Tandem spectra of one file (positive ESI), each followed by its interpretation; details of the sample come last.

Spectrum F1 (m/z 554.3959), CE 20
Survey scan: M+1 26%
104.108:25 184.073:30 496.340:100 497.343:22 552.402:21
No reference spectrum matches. Ranked ion formulas (unconfirmed): C33H52N3O4+, score 0.11. Low-mass fragments fit 104.108 C5H14NO+. Possible markers: 104.108 (choline). tR 6.1 min.

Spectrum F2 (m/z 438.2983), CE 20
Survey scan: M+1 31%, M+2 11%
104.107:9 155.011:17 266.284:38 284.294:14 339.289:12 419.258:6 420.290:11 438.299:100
Probably LPE O-16:1, C21H44NO6P, as [M+H]+. (p = 0.89). tR 5.7 min.

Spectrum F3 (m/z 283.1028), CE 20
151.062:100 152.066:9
Ion C11H15N4O5+, likely [M+H]+ of C11H14N4O5; structure open. Likely class: Purine nucleosides. (p = 0.98). tR 6.4 min.
Possible structures for C11H14N4O5 [M+H]+ (probability): 1-Methylinosine, Cn1cnc2c(ncn2C2OC(CO)C(O)C2O)c1=O, p=0.14; 6-O-methylinosine, COc1ncnc2c1ncn2C1OC(CO)C(O)C1O, p=0.09; not listed, p=0.77

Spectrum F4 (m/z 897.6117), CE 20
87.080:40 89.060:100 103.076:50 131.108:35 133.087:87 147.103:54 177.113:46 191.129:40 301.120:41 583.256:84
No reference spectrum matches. No confident formula. Low-mass fragments fit 89.060 C4H9O2+. Possible markers: 89.060 (polyethylene glycol unit). The spectrum may be mixed. tR 5.5 min.

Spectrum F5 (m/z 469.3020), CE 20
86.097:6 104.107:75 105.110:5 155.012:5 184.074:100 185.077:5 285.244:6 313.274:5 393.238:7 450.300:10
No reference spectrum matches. No confident formula. Low-mass fragments fit 104.107 C5H14NO+, 86.097 C5H12N+. Possible markers: 104.107 (choline). tR 6.5 min.

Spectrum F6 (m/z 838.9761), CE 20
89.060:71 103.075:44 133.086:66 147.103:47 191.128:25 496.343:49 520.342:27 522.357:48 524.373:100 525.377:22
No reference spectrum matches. No confident formula. Low-mass fragments fit 89.060 C4H9O2+. Possible markers: 89.060 (polyethylene glycol unit). The spectrum may be mixed. tR 5.5 min.

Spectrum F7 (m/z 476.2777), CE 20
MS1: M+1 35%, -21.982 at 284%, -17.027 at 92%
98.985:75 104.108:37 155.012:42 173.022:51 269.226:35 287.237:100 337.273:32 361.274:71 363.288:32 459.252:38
Tentative composition C23H43NO7P+. (p = 0.78). tR 5.8 min.

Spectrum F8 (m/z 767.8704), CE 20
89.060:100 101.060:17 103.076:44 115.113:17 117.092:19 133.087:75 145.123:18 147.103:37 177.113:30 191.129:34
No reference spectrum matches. No confident formula. Low-mass fragments fit 89.060 C4H9O2+. Possible markers: 89.060 (polyethylene glycol unit). The spectrum may be mixed. tR 5.5 min.

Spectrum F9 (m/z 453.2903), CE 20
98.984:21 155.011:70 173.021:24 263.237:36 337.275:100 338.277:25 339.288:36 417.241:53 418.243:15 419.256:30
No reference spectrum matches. No confident formula. tR 6.5 min.

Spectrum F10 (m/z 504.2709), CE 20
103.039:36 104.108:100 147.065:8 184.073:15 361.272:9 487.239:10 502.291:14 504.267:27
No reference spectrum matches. Ranked ion formulas (unconfirmed): C22H44NNaO8P+, score 0.16; C24H43NO8P+, score 0.10. Low-mass fragments fit 104.108 C5H14NO+. Possible markers: 104.108 (choline). tR 5.9 min.

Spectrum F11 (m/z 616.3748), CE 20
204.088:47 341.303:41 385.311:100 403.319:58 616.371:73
Tentative composition C32H55O11+. What was isolated is the M+1 isotope of that ion. (p = 0.59). tR 6.0 min.

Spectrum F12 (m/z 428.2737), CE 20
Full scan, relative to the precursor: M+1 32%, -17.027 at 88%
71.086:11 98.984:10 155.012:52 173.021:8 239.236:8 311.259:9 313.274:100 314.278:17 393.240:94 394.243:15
Composition C19H43NO7P+; not identified further. Likely class: Glycerophospholipids. (p = 0.98). tR 5.8 min.

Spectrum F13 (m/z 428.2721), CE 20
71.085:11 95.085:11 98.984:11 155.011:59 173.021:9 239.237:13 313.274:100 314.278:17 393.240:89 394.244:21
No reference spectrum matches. No confident formula. Low-mass fragments fit 71.085 C5H11+. tR 6.2 min.

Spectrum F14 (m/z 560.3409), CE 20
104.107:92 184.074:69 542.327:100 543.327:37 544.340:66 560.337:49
Probably LPC 20:4;O, C28H50NO8P, as [M+H]+. (p = 0.80). tR 6.2 min.

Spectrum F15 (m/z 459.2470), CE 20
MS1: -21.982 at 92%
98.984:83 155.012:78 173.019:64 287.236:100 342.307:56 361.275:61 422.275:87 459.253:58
Probably LPA 18:1, C21H41O7P, as [M+Na]+. Another ion of the same compound would help confirm this. (p = 0.76). tR 5.9 min.

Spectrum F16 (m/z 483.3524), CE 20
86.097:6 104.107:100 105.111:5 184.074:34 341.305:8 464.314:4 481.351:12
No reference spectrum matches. No confident formula. Low-mass fragments fit 104.107 C5H14NO+, 86.097 C5H12N+. Possible markers: 104.107 (choline). tR 6.1 min.

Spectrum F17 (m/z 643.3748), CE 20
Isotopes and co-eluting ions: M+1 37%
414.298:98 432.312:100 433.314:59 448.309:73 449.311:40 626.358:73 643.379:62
Ion C32H55N2O11+, likely [M+NH4]+ of C32H51NO11; structure open. This scan alone may not settle the call. (p = 0.77). tR 6.5 min.
Possible structures for C32H51NO11 [M+NH4]+ (probability): Glycochenodeoxycholic acid 3-glucuronide, CC(CCC(=O)NCC(=O)O)C1CCC2C3C(O)CC4CC(OC5OC(C(=O)O)C(O)C(O)C5O)CCC4(C)C3CCC12C, p=0.13; CC(CCC(=O)NCC(=O)O)C1CCC2C3CCC4CC(OC5OC(C(=O)O)C(O)C(O)C5O)CCC4(C)C3CC(O)C12C (in silico), p=0.05; not listed, p=0.82

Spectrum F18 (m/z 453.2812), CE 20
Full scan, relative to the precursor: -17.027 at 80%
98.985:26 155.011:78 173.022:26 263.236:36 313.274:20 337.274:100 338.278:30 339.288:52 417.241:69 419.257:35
Tentative composition C21H43NO7P+. What was isolated is the M+1 isotope of that ion. (p = 0.52). tR 6.1 min.

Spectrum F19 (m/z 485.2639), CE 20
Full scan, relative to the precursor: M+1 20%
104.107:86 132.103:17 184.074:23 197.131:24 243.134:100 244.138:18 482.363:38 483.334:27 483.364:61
Tentative composition C22H37N4O8+. This scan alone may not settle the call. (p = 0.88). tR 5.5 min.

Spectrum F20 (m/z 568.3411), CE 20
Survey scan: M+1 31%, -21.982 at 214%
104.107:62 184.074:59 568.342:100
Ion C30H51NO7P+, likely [M+H]+ of C30H50NO7P; structure open. Likely class: Glycerophospholipids. (p = 0.85). tR 6.1 min.

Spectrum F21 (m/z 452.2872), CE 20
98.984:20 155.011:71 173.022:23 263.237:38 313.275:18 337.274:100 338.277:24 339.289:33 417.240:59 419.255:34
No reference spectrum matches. No confident formula. tR 6.2 min.

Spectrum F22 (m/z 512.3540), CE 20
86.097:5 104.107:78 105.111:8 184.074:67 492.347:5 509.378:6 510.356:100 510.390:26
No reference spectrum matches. No confident formula. Low-mass fragments fit 104.107 C5H14NO+, 86.097 C5H12N+. Possible markers: 104.107 (choline). tR 6.2 min.

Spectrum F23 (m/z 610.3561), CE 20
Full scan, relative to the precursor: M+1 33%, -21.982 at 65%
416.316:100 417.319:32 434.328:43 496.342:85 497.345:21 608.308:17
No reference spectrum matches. Ranked ion formulas (unconfirmed): C30H53NNaO10+, score 0.17. Precursor loses C6H8O6 to 434.328. tR 6.0 min.

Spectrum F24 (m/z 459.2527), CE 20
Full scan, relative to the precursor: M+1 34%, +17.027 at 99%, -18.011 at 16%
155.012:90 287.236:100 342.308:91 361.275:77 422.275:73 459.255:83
Tentative composition C21H41NaO7P+. Another ion of the same compound would help confirm this. tR 5.9 min.

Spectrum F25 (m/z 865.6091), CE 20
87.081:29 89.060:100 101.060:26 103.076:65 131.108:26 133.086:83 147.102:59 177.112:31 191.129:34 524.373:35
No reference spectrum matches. No confident formula. Low-mass fragments fit 89.060 C4H9O2+. Possible markers: 89.060 (polyethylene glycol unit). The spectrum may be mixed. tR 5.5 min.

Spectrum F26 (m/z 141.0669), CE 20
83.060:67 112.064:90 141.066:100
Tentative composition C6H9N2O2+. (p = 0.51). tR 6.2 min.

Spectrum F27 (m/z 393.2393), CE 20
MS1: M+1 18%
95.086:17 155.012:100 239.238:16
Tentative composition C19H38O6P+. (p = 0.79). tR 5.9 min.

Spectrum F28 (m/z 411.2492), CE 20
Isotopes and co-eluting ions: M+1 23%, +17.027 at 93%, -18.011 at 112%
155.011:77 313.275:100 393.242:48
Probably LPA 16:0, C19H39O7P, as [M+H]+. (p = 0.73). tR 5.8 min.

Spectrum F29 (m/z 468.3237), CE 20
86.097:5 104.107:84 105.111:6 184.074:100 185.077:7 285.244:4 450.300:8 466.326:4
Tentative composition C23H51NO4PS+. This scan alone may not settle the call. (p = 0.72). tR 5.9 min.
Possible structures (probability): CCCCCCCCCCCCCCCCSCCOP(=O)([O-])OCC[N+](C)(C)C as [M+H]+, p=0.11; CCCCCCCCCCCCCCCSCCCOP(=O)(O)OCC[N+](C)(C)C as [M+H]+, p=0.03; not listed, p=0.86

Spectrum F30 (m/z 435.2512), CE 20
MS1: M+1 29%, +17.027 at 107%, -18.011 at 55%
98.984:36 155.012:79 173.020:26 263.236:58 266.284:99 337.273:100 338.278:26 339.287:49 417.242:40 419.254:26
A weak lead: LPA 18:2, C21H39O7P, [M+H]+. (p = 0.63). tR 5.7 min.

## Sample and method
Species: Homo sapiens
Acquired on: Bruker Impact II QqTOF
Clinical group: compensated NAFLD-related cirrhosis
Method: HILIC; SeQuant ZIC-pHILIC Column; Bruker Impact II QqTOF
Material: serum
Sample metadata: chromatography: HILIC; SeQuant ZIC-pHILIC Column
Study: Cirrhosis-related metabolomics study
